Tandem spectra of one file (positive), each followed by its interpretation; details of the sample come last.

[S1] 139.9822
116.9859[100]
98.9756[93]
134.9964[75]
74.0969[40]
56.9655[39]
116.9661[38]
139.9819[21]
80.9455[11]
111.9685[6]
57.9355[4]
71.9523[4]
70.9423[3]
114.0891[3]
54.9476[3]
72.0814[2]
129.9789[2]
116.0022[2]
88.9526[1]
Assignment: Reads as inorganic or metal-containing ion. (p = 0.80). RT 32 s.

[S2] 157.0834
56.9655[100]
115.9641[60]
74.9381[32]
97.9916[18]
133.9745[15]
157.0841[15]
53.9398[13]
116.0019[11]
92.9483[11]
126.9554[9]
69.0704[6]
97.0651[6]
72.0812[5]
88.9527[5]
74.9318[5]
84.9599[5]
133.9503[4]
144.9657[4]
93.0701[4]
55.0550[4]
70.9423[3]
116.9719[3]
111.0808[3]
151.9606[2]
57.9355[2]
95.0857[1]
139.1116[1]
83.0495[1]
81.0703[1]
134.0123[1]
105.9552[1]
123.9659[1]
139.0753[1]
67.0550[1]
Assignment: The ion is C6H14NaO3+. Another ion of the same compound would help confirm this. Some main peaks are unassigned, so the spectrum may be mixed. RT 31 s.

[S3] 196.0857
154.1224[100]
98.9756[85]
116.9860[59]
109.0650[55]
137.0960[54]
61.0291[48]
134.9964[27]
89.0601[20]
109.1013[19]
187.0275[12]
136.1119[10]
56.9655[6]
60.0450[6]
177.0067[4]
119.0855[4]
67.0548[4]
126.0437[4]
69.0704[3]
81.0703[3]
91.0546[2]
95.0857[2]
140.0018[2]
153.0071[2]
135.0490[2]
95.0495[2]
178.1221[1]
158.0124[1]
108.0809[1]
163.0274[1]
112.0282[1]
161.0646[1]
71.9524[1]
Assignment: Probably not a sample metabolite as such: calcium adduct ion, CaC5H18NO4+. (p = 0.53). RT 35 s.

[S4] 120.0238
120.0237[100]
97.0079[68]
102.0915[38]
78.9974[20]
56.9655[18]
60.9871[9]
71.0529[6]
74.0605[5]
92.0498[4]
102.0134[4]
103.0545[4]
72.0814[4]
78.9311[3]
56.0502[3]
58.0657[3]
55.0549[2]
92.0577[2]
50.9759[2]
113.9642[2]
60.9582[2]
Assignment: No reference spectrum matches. No formula scored well. RT 32 s.

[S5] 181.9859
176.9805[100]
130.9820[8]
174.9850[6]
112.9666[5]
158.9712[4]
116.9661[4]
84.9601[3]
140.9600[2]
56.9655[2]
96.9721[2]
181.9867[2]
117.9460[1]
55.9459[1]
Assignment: Reads as inorganic or metal-containing ion. (p = 0.80). RT 29 s.

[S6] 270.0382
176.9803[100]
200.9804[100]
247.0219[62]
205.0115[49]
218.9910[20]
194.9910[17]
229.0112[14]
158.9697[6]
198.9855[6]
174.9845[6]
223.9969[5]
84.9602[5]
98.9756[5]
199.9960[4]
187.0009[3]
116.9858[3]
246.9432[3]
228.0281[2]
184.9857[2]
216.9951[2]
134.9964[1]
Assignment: Reads as metal adduct ion. (p = 0.69). RT 36 s.

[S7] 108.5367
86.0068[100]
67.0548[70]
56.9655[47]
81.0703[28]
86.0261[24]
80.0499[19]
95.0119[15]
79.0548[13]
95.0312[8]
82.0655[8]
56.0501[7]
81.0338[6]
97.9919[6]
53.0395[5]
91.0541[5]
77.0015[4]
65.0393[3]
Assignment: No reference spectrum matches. No formula scored well. RT 31 s.

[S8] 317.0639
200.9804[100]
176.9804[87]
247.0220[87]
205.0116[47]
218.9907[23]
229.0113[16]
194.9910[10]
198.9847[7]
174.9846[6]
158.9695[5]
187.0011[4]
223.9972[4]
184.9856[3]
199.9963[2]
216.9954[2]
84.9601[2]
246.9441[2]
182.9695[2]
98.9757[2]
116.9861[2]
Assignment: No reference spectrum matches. Formula candidates: C14H14NaO7+ (score 0.13, explains 86%). RT 36 s.

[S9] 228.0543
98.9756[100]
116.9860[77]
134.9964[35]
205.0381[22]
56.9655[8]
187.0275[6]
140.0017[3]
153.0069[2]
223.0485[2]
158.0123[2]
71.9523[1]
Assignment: Probably not a sample metabolite as such: calcium adduct ion, CaC8H14NO4+. (p = 0.91). RT 34 s.

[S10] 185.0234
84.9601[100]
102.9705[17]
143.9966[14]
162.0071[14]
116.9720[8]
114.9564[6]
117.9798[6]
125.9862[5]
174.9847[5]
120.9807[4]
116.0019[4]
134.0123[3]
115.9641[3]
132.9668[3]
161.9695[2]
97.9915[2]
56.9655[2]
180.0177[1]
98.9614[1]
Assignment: Probably not a sample metabolite as such: calcium adduct ion, CaC5H9N2O3+. (p = 0.93). RT 29 s.

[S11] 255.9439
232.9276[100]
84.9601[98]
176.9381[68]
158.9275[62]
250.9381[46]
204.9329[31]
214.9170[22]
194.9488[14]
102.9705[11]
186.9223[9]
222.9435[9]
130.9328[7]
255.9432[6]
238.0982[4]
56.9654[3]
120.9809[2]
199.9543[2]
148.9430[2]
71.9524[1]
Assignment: Reads as inorganic or metal-containing ion. (p = 0.80). RT 31 s.

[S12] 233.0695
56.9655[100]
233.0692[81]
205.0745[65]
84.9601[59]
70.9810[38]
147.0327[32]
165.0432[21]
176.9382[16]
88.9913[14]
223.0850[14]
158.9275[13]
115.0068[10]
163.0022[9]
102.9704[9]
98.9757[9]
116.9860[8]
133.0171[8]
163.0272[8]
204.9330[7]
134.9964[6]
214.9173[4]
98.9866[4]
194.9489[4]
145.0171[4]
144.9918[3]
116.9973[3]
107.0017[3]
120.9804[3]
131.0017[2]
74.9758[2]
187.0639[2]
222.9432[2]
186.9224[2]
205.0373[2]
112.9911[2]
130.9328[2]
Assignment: Probably not a sample metabolite as such: calcium adduct ion, CaC8H17O5+. (p = 0.68). RT 33 s.

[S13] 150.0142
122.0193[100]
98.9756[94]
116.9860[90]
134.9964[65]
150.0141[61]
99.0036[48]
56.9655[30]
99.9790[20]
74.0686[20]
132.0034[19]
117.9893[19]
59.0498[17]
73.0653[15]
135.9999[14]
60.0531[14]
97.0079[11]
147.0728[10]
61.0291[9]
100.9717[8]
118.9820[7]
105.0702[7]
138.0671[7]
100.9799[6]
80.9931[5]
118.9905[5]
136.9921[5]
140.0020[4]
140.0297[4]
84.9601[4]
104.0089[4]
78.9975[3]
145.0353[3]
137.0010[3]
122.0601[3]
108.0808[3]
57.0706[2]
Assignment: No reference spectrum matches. No formula scored well. Neutral losses: H2O to 132.0034, CO to 122.0193. RT 33 s.

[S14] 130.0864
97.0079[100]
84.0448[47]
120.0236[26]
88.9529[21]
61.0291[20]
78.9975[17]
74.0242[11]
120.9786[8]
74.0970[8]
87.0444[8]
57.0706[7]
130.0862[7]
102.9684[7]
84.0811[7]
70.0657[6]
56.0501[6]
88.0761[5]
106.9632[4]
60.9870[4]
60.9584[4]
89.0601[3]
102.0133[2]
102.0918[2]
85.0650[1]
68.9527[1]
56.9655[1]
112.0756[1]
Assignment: Ion formula probably C6H12NO2+. Some main peaks are unassigned, so the spectrum may be mixed. RT 34 s.

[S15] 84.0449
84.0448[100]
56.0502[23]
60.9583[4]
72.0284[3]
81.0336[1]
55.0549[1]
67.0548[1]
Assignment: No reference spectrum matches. Formula candidates: C4H6NO+ (score 0.11, explains 42%). Neutral losses: CO to 56.0502. By mass alone: 56.0502 C3H6N+. RT 31 s.

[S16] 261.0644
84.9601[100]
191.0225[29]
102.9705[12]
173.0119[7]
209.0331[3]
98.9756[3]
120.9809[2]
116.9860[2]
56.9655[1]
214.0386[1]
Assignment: Probably not a sample metabolite as such: calcium adduct ion, CaC9H17O6+. (p = 0.92). RT 34 s.

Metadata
Mass spectrometer: Q Exactive Plus
Run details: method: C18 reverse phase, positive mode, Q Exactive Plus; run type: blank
Dataset: Universtiy of Oklahoma USA soils 2019
Keywords: soil, citizen science
